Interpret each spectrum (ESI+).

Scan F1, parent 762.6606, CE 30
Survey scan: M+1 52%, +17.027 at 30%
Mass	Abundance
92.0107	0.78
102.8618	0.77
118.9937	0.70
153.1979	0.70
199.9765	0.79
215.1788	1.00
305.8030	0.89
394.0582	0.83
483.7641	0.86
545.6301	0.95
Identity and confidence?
Ion formula probably C47H88NO6+. RT 22.5 min.

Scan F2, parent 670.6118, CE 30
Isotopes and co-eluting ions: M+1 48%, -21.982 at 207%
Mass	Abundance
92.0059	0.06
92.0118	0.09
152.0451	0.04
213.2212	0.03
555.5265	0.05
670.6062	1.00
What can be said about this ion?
Ion formula C42H81NNaO3+; adduct and structure open. Another ion of the same compound would help confirm this. RT 22.5 min.

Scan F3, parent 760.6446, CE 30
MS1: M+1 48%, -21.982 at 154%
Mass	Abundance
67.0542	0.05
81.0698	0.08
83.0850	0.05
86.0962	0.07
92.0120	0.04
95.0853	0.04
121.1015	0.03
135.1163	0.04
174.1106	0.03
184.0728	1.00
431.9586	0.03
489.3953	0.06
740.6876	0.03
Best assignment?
Fragments with one fitting formula: 86.0962 C5H12N+, 83.0850 C6H11+, 81.0698 C6H9+, 67.0542 C5H7+. No confident formula. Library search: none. RT 22.6 min.

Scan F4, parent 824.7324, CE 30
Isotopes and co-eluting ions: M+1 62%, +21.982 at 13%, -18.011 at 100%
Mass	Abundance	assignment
67.0540	0.26	C5H7+
69.0698	0.31	C5H9+
71.0850	0.32	C5H11+
81.0696	0.43	C6H9+
83.0855	0.45	C6H11+
95.0853	0.50	C7H11+
97.1006	0.28	C7H13+
109.1011	0.49	C8H13+
121.1010	0.22	C9H13+
123.1172	0.19	C9H15+
132.9040	0.19
135.1167	0.25	C10H15+
149.1320	0.19	C11H17+
226.1064	0.39	C11H16NO4+
233.9689	0.19
385.0010	0.21
533.4509	0.31
535.4708	1.00	C34H63O4+
547.4685	0.30
549.4839	0.44
654.7733	0.22
692.9095	0.28
Which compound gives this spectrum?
Ion formula probably C50H98NO7+. RT 22.6 min.

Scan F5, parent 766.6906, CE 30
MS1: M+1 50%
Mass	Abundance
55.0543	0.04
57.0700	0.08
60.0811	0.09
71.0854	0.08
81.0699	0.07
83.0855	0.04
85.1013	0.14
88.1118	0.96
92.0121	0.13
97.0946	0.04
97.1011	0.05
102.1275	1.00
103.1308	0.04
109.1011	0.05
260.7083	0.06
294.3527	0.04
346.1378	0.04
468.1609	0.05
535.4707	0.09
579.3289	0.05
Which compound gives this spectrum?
Fragments with one fitting formula: 102.1275 C6H16N+, 88.1118 C5H14N+, 85.1013 C6H13+, 81.0699 C6H9+, 71.0854 C5H11+, 60.0811 C3H10N+, 57.0700 C4H9+. No confident formula. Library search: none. RT 22.7 min.

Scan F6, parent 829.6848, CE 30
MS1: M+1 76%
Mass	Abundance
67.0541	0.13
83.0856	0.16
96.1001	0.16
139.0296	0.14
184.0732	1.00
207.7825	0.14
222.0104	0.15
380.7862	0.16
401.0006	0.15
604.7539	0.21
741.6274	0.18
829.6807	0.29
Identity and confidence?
Fragments with one fitting formula: 83.0856 C6H11+, 67.0541 C5H7+. No confident formula. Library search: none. RT 22.7 min.

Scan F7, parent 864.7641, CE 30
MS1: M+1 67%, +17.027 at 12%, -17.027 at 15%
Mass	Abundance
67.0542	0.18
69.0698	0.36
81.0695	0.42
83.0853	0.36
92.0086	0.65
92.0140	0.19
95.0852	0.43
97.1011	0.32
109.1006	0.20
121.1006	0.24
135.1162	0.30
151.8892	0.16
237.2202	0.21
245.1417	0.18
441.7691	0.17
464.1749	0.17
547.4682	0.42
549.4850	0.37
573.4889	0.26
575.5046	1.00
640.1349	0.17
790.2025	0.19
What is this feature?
Ion formula probably C53H102NO7+. A better scan would help confirm this. RT 22.7 min.

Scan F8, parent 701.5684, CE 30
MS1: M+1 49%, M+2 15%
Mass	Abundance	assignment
57.0700	0.07	C4H9+
69.0696	0.12	C5H9+
81.0699	0.08	C6H9+
83.0852	0.12	C6H11+
85.1008	0.21	C6H13+
92.0108	0.23
95.0852	0.11	C7H11+
97.1001	0.07	C7H13+
97.8785	0.07
268.0174	0.09
293.0350	0.07
362.7041	0.09
423.3461	0.16	C26H47O4+
701.5657	1.00	C42H78NaO6+ (precursor)
Which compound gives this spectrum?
Ion formula probably C42H78NaO6+. RT 22.7 min.

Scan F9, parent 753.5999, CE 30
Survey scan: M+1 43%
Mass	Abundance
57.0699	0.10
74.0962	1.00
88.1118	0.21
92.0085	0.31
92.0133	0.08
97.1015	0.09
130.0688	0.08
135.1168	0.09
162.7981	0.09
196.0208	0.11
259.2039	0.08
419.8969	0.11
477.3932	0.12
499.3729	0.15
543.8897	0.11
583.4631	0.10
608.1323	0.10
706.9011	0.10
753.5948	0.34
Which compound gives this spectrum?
Ion formula C46H82NaO6+; adduct and structure open. Another ion of the same compound would help confirm this. Some main peaks are unassigned, so the spectrum may be mixed. RT 22.8 min.

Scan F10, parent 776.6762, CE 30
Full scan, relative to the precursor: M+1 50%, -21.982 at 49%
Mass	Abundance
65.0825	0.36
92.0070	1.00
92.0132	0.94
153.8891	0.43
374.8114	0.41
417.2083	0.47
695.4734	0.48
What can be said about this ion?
Ion formula probably C48H90NO6+. Some main peaks are unassigned, so the spectrum may be mixed. RT 22.8 min.

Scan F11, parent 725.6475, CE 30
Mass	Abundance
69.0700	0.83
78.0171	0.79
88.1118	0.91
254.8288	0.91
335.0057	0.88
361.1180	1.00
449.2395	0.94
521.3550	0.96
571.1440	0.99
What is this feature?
Ion formula probably C44H86NO6+. The selected precursor is its M+1 isotope peak. RT 22.8 min.

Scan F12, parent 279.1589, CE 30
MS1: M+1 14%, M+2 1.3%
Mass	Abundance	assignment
57.0699	0.05	C4H9+
71.0855	0.06	C5H11+
149.0231	1.00	C8H5O3+
167.0338	0.04	C8H7O4+
What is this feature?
Tentatively MEHP, CCCCC(CC)COC(=O)c1ccccc1C(=O)O (C16H22O4, [M+H]+). RT 22.8 min.
Possible structures for C16H22O4 [M+H]+ (probability): MEHP, CCCCC(CC)COC(=O)c1ccccc1C(=O)O (0.67); Octyl hydrogen phthalate, CCCCCCCCOC(=O)c1ccccc1C(=O)O (0.04); something else (0.29)

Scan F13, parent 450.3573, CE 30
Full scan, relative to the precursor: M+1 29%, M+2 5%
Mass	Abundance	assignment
60.0809	1.00	C3H10N+
149.0230	0.09	C8H5O3+
Annotation?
Ion formula C27H48NO4+; adduct and structure open. A better scan would help confirm this. RT 22.9 min.

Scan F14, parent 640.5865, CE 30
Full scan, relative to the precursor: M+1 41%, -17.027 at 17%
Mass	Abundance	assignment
57.0336	0.56	C3H5O+
57.0699	1.00	C4H9+
69.0695	0.11	C5H9+
71.0490	0.12	C4H7O+
71.0853	1.00	C5H11+
85.1010	0.71	C6H13+
92.0068	0.17
92.0131	0.22
97.1007	0.12	C7H13+
99.1169	0.12	C7H15+
318.3607	0.15
369.3329	0.26
381.3015	0.27
535.5078	0.32	C35H67O3+
Identity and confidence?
Ion formula probably C39H78NO5+. Class: Glycerolipids. RT 22.9 min.

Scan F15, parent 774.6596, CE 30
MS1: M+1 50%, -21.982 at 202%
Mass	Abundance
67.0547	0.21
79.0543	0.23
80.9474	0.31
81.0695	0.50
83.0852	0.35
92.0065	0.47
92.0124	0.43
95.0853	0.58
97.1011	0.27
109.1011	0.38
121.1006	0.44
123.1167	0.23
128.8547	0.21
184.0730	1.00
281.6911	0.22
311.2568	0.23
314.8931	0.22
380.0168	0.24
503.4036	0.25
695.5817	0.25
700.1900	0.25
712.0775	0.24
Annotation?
Fragments with one fitting formula: 123.1167 C9H15+, 121.1006 C9H13+, 109.1011 C8H13+, 97.1011 C7H13+, 95.0853 C7H11+, 83.0852 C6H11+, 81.0695 C6H9+, 79.0543 C6H7+. No confident formula. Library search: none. RT 22.9 min.

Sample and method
Organism: Mus musculus
MS platform: Thermo Q Exactive Orbitrap
Run details: treatment: odd-chain fatty acid mix (FA 15:0, FA 17:0); dose: 100 uM; material: differentiated adipocytes (cultured cells); strain: 3T3-L1; genotype: wild type; time: 96 h
Data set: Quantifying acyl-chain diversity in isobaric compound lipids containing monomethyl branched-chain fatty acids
